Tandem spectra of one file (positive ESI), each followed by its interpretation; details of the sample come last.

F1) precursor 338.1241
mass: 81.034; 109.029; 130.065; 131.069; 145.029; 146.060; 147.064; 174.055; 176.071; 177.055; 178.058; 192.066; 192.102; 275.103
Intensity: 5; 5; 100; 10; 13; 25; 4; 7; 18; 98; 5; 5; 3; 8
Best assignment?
C16H20NO7+; most likely C16H19NO7 as [M+H]+. No structure assigned. This scan alone may not settle the call. Confidence 0.73. Elutes at 2.1 min.
Peaks: 81.034 C5H5O+ | 109.029 C6H5O2+ | 130.065 C9H8N+ | 145.029 C9H5O2+ (loss of C7H15NO5) | 146.060 C9H8NO+ (loss of C7H12O6) | 174.055 C10H8NO2+ (loss of C6H12O5) | 176.071 C10H10NO2+ (loss of C6H10O5) | 177.055 C10H9O3+ (loss of C6H11NO4) | 192.066 C10H10NO3+ (loss of C6H10O4)

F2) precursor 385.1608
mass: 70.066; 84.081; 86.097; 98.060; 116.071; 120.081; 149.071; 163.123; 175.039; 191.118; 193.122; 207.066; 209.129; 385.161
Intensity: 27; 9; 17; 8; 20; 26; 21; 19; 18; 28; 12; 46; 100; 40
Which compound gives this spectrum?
C17H25N2O8+; most likely C17H21NO8 as [M+NH4]+. No structure assigned. This scan alone may not settle the call. Confidence 0.82. Elutes at 2.2 min.
Peaks: 70.066 C4H8N+ | 84.081 C5H10N+ | 86.097 C5H12N+ | 98.060 C5H8NO+ | 116.071 C5H10NO2+ | 120.081 C8H10N+ | 149.071 C8H9N2O+ | 163.123 C10H15N2+ | 175.039 C10H7O3+ | 191.118 C11H15N2O+ (loss of C6H10O7) | 193.122 C12H17O2+ (loss of C5H8N2O6) | 207.066 C11H11O4+ (loss of C6H14N2O4) | 209.129 C11H17N2O2+ (loss of C6H8O6) | 385.161 C17H25N2O8+ precursor
Structure candidates for C17H21NO8 [M+NH4]+, most likely first: O=C(O)C(Cc1c[nH]c2ccccc12)OC1OC(CO)C(O)C(O)C1O (in silico) (10%) | not listed (90%)

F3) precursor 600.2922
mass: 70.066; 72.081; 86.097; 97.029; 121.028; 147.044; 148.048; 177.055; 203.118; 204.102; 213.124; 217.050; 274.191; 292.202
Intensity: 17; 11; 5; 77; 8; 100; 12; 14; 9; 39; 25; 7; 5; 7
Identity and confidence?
Ion formula probably C31H42N3O9+. Confidence 0.74. Elutes at 2.3 min.
Peaks: 70.066 C4H8N+ | 72.081 C4H10N+ | 86.097 C5H12N+ | 97.029 C5H5O2+ | 121.028 C7H5O2+ | 147.044 C9H7O2+ | 177.055 C10H9O3+ | 203.118 C12H15N2O+ | 204.102 C12H14NO2+ | 213.124 C10H17N2O3+ | 217.050 C12H9O4+ | 274.191 C16H24N3O+ | 292.202 C16H26N3O2+

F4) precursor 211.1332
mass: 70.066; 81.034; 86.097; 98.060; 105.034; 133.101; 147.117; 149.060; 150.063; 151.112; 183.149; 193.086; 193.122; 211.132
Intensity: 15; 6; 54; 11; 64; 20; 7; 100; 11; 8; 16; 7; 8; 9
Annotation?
Small ions: 151.112 C10H15O+, 147.117 C11H15+, 133.101 C10H13+, 86.097 C5H12N+, 81.034 C5H5O+. Often a marker: 86.097 (leucine or isoleucine immonium); isomers are possible. Elutes at 2.4 min.

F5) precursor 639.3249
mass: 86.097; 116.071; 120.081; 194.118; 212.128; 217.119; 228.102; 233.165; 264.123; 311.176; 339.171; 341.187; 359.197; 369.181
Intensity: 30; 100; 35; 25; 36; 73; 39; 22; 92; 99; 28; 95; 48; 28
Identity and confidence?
C30H47N4O11+; most likely C30H46N4O11 as [M+H]+. No structure assigned. Confidence 0.90. Elutes at 2.4 min.
Peaks: 86.097 C5H12N+ | 116.071 C5H10NO2+ | 120.081 C8H10N+ | 194.118 C11H16NO2+ | 212.128 C11H18NO3+ | 217.119 C9H17N2O4+ | 228.102 C14H14NO2+ | 233.165 C14H21N2O+ | 264.123 C14H18NO4+ | 311.176 C19H23N2O2+ | 339.171 C20H23N2O3+ | 341.187 C20H25N2O3+ | 359.197 C20H27N2O4+ | 369.181 C21H25N2O4+
Structure candidates for C30H46N4O11 [M+H]+, most likely first: CC(C)CC(NC(=O)C(Cc1ccccc1)NCC(=O)C(O)C(O)C(O)CO)C(=O)NC(C(=O)N1CCCC1C(=O)O)C(C)O (in silico) (11%) | not listed (89%)

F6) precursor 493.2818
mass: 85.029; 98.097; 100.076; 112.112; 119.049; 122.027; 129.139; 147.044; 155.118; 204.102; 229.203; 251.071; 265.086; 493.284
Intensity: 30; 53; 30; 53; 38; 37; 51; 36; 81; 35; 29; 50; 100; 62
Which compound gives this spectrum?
[M+H]+ of C28H36N4O4; a weak lead is O=C1C2c3cc(ccc3OC2c2ccc(O)cc2)C2CC(O)=NCCCN1CCCCNCCCN2 or something close to it. Confidence 0.50. Elutes at 2.5 min.
Peaks: 85.029 C4H5O2+ | 98.097 C6H12N+ | 100.076 C5H10NO+ | 112.112 C7H14N+ | 119.049 C8H7O+ | 129.139 C7H17N2+ | 147.044 C9H7O2+ | 155.118 C8H15N2O+ | 204.102 C12H14NO2+ | 229.203 C11H25N4O+ | 251.071 C16H11O3+ | 265.086 C17H13O3+ | 493.284 C28H37N4O4+ precursor
Structure candidates for C28H36N4O4 [M+H]+, most likely first: O=C1C2c3cc(ccc3OC2c2ccc(O)cc2)C2CC(O)=NCCCN1CCCCNCCCN2 (37%) | O=C1CC2NCCCNCCCCN(CCCN1)C(=O)C=Cc1ccc(O)c(c1)Oc1ccc2cc1 (6%) | O=C1CC2NCCCCNCCCN(CCCN1)C(=O)C1c3cc2ccc3OC1c1ccc(O)cc1 (4%) | O=C1CC2NCCCNCCCCN(CCCN1)C(=O)C1c3c(cccc32)OC1c1ccc(O)cc1 (4%) | not listed (49%)

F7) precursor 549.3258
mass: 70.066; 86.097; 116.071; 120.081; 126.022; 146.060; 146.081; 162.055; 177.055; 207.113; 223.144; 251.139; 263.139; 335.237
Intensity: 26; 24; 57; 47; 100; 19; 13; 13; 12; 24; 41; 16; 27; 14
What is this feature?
Small ions: 146.081 C6H12NO3+, 120.081 C8H10N+, 116.071 C5H10NO2+, 86.097 C5H12N+, 70.066 C4H8N+. Often a marker: 120.081 (phenylalanine immonium), 86.097 (leucine or isoleucine immonium), 70.066 (proline immonium); isomers are possible. Elutes at 2.6 min.

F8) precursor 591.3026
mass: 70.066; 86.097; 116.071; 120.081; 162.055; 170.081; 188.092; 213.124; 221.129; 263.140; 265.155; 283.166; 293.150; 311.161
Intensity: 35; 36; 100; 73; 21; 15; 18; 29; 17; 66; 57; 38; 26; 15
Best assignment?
Ion formula probably C29H43N4O9+. Another ion of the same compound would help confirm this. Confidence 0.88. Elutes at 2.7 min.
Peaks: 70.066 C4H8N+ | 86.097 C5H12N+ | 116.071 C5H10NO2+ | 120.081 C8H10N+ | 162.055 C9H8NO2+ | 170.081 C8H12NO3+ | 188.092 C8H14NO4+ | 213.124 C10H17N2O3+ | 221.129 C12H17N2O2+ | 263.140 C14H19N2O3+ | 265.155 C14H21N2O3+ | 283.166 C14H23N2O4+ | 293.150 C15H21N2O4+ | 311.161 C15H23N2O5+

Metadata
Species: Mus musculus
MS platform: Q Exactive
Material: feces
Method: C18 positive mode DDA Q Exactive
Dataset: Maternal Infant Mouse Antibiotics
